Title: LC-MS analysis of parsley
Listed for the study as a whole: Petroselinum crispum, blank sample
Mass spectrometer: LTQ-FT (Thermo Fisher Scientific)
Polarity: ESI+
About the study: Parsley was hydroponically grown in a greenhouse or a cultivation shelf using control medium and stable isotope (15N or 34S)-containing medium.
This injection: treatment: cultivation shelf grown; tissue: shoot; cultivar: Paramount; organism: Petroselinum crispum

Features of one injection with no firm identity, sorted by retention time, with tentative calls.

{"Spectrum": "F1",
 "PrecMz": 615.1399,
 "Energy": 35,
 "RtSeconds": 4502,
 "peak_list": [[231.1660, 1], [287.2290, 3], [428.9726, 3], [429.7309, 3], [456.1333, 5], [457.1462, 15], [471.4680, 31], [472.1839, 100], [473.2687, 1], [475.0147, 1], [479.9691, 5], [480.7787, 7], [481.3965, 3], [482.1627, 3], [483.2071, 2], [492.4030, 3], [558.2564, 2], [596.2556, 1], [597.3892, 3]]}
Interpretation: Likely multiply charged ion. This ion alone may not settle the call. The spectrum may be mixed.

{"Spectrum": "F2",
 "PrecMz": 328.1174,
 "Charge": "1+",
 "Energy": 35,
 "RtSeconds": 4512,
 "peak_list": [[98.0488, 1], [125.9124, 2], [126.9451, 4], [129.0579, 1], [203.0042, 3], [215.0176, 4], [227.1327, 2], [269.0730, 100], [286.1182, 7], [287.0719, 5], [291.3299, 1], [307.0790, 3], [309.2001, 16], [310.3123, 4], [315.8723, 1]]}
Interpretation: Best ion formula, uncertain: C18H18NO5+. This ion alone may not settle the call. Some main peaks are unassigned, so the spectrum may be mixed.

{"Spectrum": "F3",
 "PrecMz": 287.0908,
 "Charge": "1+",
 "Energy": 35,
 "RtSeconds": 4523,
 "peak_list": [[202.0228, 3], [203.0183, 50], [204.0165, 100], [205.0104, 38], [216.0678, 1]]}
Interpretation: Best ion formula, uncertain: C16H15O5+. A better scan would help confirm this. Some main peaks are unassigned, so the spectrum may be mixed.

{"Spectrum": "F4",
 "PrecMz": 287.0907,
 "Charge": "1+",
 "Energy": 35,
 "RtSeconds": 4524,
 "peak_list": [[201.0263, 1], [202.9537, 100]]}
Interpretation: Best ion formula, uncertain: C16H15O5+. A better scan would help confirm this. Some main peaks are unassigned, so the spectrum may be mixed.

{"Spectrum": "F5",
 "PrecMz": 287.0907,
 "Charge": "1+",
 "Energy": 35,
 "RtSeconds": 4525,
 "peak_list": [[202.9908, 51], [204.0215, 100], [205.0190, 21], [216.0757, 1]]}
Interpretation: Best ion formula, uncertain: C16H15O5+. Class: Coumarins and derivatives. A better scan would help confirm this.
Candidates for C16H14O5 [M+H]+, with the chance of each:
Oxypeucedanin, CC1(C)OC1COc1c2ccoc2cc2oc(=O)ccc12 (0.21)
Pabulenol, C=C(C)C(O)COc1c2ccoc2cc2oc(=O)ccc12 (0.04)
something else (0.75)

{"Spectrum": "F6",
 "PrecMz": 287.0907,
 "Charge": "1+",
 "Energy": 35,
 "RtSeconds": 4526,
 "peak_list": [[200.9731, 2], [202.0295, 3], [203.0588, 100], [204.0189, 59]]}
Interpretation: Best ion formula, uncertain: C16H15O5+. A better scan would help confirm this. Some main peaks are unassigned, so the spectrum may be mixed.

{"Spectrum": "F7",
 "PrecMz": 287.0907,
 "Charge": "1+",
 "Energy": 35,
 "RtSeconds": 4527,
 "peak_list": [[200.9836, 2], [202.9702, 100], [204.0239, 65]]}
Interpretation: Best ion formula, uncertain: C16H15O5+. A better scan would help confirm this. Some main peaks are unassigned, so the spectrum may be mixed.

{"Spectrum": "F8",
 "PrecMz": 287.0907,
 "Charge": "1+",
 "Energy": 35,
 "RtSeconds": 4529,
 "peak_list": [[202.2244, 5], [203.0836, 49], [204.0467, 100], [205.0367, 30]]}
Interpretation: Best ion formula, uncertain: C16H15O5+. A better scan would help confirm this. Some main peaks are unassigned, so the spectrum may be mixed.
